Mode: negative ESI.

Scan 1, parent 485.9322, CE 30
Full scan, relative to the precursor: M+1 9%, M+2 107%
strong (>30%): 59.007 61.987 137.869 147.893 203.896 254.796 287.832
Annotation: Reads as inorganic or metal-containing ion. Confidence 0.65. Retention 1.7 min.

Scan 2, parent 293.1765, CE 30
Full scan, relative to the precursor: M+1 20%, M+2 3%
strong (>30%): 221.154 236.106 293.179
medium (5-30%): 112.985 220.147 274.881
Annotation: Tentative formulas, best first: C17H25O4- (score 0.44, explains 56%). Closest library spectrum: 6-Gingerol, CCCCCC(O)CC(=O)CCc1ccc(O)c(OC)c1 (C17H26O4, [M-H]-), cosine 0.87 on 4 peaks; too weak to name it. Retention 1.6 min.

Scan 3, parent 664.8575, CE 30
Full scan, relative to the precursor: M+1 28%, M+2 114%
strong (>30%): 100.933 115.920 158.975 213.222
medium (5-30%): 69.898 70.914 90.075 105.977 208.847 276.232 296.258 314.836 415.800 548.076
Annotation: Reads as inorganic or metal-containing ion. Confidence 0.65. Retention 1.6 min.

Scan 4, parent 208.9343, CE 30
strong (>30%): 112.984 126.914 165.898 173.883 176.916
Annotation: Reads as inorganic or metal-containing ion. Confidence 0.65. Retention 1.7 min.

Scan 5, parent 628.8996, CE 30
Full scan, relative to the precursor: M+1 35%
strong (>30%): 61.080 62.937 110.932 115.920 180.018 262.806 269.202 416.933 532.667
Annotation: Reads as inorganic or metal-containing ion. Confidence 0.65. Retention 1.7 min.

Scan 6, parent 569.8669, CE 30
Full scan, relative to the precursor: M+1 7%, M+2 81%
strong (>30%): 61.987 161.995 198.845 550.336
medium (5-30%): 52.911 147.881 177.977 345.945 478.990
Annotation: Reads as inorganic or metal-containing ion. Confidence 0.65. Retention 1.6 min.

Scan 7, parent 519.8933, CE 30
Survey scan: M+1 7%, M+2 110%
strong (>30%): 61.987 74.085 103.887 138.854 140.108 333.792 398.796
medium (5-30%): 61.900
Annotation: Reads as inorganic or metal-containing ion. Confidence 0.65. Retention 1.6 min.

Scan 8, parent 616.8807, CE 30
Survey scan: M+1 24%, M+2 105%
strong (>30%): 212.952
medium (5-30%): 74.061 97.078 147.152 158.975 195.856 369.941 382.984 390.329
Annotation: Reads as inorganic or metal-containing ion. Confidence 0.65. Retention 1.7 min.

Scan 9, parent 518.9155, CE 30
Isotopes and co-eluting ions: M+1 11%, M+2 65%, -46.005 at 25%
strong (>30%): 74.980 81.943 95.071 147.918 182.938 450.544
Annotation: Reads as inorganic or metal-containing ion. Confidence 0.65. Retention 1.6 min.

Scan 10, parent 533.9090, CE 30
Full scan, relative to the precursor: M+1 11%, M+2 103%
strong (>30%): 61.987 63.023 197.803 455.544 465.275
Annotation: Reads as inorganic or metal-containing ion. Confidence 0.65. Retention 1.7 min.

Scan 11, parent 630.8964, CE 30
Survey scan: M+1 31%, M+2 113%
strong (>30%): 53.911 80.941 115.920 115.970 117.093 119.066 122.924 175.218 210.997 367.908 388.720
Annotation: Reads as inorganic or metal-containing ion. Confidence 0.65. Retention 1.6 min.

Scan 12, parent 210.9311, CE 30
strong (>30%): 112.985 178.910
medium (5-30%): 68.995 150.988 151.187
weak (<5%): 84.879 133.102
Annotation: Reads as inorganic or metal-containing ion. Confidence 0.80. The spectrum may be mixed. Retention 1.8 min.

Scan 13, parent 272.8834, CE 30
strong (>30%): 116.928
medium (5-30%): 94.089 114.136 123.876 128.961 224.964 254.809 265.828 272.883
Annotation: Reads as inorganic or metal-containing ion. Confidence 0.65. Retention 1.7 min.

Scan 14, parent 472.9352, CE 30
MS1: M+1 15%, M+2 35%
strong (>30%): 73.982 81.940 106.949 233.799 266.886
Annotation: Reads as inorganic or metal-containing ion. Confidence 0.65. Retention 1.7 min.

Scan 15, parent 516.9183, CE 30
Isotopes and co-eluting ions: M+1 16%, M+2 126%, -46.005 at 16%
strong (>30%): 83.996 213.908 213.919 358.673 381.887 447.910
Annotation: Reads as inorganic or metal-containing ion. Confidence 0.65. Retention 1.6 min.

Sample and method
MS platform: Thermo Q Exactive HF-X Orbitrap
Study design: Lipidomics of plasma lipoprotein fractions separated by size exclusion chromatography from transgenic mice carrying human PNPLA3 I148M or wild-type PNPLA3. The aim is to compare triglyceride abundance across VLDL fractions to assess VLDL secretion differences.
Method: reversed phase C30, polarity switching
Run type: pooled QC
Sample metadata: sec fraction: QC Pool; chromatography: Reversed phase; Thermo Accucore C30 (150 x 2.1 mm, 2.6 µm); sample source: Plasma VLDL Fraction
Title: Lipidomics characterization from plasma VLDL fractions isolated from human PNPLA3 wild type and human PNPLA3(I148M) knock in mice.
